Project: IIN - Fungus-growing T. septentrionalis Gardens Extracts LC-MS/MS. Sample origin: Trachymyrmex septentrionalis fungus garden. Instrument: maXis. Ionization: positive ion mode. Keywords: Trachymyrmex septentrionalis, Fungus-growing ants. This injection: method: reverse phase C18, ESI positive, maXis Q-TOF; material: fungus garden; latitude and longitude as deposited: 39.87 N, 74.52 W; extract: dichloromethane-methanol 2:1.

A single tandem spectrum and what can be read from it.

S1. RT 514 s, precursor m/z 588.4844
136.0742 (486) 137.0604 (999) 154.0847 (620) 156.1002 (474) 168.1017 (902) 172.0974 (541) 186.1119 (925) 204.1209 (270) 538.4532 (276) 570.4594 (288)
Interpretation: No formula scored well. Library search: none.
